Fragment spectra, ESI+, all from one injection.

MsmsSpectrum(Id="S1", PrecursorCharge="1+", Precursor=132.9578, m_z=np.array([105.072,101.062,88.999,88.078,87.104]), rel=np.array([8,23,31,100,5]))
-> Reads as inorganic or metal-containing ion. A better scan would help confirm this. tR 9.6 min.

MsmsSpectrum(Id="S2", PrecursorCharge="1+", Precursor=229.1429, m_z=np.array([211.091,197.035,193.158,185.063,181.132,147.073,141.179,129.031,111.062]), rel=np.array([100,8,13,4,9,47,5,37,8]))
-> Best ion formula, uncertain: C12H21O4+. A better scan would help confirm this. Much of the strong signal is not assigned to this ion. tR 9.6 min.

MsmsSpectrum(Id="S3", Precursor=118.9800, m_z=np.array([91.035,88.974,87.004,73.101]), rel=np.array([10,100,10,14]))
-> Reads as inorganic or metal-containing ion. A better scan would help confirm this. tR 9.7 min.

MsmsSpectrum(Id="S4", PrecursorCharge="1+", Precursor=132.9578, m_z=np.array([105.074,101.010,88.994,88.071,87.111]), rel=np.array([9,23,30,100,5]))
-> Reads as inorganic or metal-containing ion. A better scan would help confirm this. tR 9.7 min.

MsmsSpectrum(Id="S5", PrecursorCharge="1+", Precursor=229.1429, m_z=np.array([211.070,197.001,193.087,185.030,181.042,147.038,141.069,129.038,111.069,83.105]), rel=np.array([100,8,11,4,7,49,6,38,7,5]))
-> Best ion formula, uncertain: C12H21O4+. A better scan would help confirm this. Much of the strong signal is not assigned to this ion. tR 9.7 min.

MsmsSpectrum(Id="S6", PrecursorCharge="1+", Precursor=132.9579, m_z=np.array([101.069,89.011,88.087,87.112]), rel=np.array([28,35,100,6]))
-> Reads as inorganic or metal-containing ion. A better scan would help confirm this. tR 9.7 min.

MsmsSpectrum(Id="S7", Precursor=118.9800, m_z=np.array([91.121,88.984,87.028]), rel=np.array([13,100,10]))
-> Reads as inorganic or metal-containing ion. A better scan would help confirm this. tR 9.7 min.

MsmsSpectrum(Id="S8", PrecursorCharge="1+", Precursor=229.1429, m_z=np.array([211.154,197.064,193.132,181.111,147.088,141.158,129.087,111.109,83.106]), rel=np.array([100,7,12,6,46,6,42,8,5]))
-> Best ion formula, uncertain: C12H21O4+. A better scan would help confirm this. Much of the strong signal is not assigned to this ion. tR 9.7 min.

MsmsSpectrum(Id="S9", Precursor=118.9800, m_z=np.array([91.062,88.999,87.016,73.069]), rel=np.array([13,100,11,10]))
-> Reads as inorganic or metal-containing ion. A better scan would help confirm this. tR 9.7 min.

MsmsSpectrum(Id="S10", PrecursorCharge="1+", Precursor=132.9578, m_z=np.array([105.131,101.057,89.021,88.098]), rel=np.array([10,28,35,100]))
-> Reads as inorganic or metal-containing ion. A better scan would help confirm this. tR 9.7 min.

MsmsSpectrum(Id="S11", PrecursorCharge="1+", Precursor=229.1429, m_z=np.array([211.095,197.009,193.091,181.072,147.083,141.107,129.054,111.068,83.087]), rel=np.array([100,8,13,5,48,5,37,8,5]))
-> Best ion formula, uncertain: C12H21O4+. A better scan would help confirm this. Much of the strong signal is not assigned to this ion. tR 9.7 min.

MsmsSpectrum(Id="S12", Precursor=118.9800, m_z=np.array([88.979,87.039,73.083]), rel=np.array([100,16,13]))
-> Reads as inorganic or metal-containing ion. A better scan would help confirm this. tR 9.7 min.

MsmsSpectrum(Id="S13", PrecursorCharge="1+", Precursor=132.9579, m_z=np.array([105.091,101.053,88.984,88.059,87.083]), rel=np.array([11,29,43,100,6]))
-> Reads as inorganic or metal-containing ion. A better scan would help confirm this. tR 9.7 min.

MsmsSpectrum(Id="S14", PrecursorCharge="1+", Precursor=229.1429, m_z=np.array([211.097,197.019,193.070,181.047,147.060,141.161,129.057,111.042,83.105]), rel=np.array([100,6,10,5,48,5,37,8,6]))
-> Composition C12H21O4+; not identified further. A better scan would help confirm this. Much of the strong signal is not assigned to this ion. tR 9.7 min.

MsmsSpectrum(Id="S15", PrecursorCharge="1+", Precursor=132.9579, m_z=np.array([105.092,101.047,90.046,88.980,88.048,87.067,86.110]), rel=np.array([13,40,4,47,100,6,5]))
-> Reads as inorganic or metal-containing ion. A better scan would help confirm this. tR 9.7 min.

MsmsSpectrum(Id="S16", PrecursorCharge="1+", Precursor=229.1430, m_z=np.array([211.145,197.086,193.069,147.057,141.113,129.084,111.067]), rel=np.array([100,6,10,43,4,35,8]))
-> Best ion formula, uncertain: C12H21O4+. A better scan would help confirm this. Much of the strong signal is not assigned to this ion. tR 9.7 min.

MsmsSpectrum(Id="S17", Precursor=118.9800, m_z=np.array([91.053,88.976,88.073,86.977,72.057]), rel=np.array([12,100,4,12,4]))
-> Reads as inorganic or metal-containing ion. A better scan would help confirm this. tR 9.7 min.

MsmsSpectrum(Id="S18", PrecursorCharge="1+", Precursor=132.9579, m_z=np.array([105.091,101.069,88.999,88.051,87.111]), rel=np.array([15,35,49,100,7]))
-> Reads as inorganic or metal-containing ion. A better scan would help confirm this. tR 9.8 min.

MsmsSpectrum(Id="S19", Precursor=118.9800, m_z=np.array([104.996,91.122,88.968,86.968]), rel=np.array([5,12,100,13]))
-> Reads as inorganic or metal-containing ion. A better scan would help confirm this. tR 9.8 min.

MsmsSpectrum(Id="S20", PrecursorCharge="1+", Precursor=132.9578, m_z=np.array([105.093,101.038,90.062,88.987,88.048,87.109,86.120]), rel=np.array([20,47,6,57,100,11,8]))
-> Reads as inorganic or metal-containing ion. A better scan would help confirm this. tR 9.8 min.

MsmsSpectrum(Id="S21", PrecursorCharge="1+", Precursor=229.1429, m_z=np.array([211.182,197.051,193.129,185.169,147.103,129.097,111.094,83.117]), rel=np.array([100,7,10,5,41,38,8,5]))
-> Best ion formula, uncertain: C12H21O4+. A better scan would help confirm this. Much of the strong signal is not assigned to this ion. tR 9.8 min.

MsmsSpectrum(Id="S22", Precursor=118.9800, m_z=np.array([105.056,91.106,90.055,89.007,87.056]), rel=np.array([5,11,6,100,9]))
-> Reads as inorganic or metal-containing ion. A better scan would help confirm this. tR 9.8 min.

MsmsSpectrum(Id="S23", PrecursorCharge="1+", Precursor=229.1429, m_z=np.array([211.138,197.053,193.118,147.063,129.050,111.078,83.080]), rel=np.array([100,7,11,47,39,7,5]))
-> Ion C12H21O4+, likely [M+H]+ of C12H20O4; structure open. Much of the strong signal is not assigned to this ion. tR 9.8 min.

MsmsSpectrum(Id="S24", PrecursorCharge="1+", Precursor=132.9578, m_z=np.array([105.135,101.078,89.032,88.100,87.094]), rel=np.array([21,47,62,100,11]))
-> Reads as inorganic or metal-containing ion. A better scan would help confirm this. tR 9.8 min.

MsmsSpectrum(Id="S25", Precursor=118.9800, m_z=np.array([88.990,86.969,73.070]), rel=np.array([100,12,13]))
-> Reads as inorganic or metal-containing ion. A better scan would help confirm this. tR 9.8 min.

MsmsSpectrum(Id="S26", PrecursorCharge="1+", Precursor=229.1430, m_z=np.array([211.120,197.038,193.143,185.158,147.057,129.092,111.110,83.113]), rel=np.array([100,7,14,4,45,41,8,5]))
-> Composition C12H21O4+; not identified further. A better scan would help confirm this. Much of the strong signal is not assigned to this ion. tR 9.8 min.

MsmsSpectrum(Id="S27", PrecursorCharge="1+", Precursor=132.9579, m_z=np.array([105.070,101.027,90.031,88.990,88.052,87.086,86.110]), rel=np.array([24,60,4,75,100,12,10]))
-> Reads as inorganic or metal-containing ion. A better scan would help confirm this. tR 9.8 min.

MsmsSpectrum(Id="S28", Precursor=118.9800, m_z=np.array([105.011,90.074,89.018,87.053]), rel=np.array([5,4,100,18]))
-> Reads as inorganic or metal-containing ion. A better scan would help confirm this. tR 9.8 min.

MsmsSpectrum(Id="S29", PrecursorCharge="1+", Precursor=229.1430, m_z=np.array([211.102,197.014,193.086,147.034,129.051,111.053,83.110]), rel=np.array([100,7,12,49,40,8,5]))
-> Composition C12H21O4+; not identified further. A better scan would help confirm this. Much of the strong signal is not assigned to this ion. tR 9.8 min.

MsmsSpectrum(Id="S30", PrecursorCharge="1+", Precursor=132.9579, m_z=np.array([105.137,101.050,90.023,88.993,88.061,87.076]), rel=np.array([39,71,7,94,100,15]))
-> Reads as inorganic or metal-containing ion. A better scan would help confirm this. tR 9.8 min.

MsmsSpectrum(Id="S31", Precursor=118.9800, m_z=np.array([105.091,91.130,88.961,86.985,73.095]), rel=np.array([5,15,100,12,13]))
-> Reads as inorganic or metal-containing ion. A better scan would help confirm this. tR 9.8 min.

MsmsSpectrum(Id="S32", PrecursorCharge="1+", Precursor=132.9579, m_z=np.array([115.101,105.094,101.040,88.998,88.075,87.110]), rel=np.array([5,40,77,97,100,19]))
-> Reads as inorganic or metal-containing ion. A better scan would help confirm this. tR 9.8 min.

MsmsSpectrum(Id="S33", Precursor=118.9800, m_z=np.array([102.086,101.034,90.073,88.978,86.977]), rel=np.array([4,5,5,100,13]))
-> Reads as inorganic or metal-containing ion. A better scan would help confirm this. tR 9.9 min.

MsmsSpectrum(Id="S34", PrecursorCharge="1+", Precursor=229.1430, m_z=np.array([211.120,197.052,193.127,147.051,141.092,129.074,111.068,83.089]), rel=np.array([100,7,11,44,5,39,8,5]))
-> Best ion formula, uncertain: C12H21O4+. A better scan would help confirm this. Much of the strong signal is not assigned to this ion. tR 9.9 min.

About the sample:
Organism: Homo sapiens
Instrument: LTQ Orbitrap Velos (Thermo Scientific)
Sample metadata: material: maternal plasma
Title: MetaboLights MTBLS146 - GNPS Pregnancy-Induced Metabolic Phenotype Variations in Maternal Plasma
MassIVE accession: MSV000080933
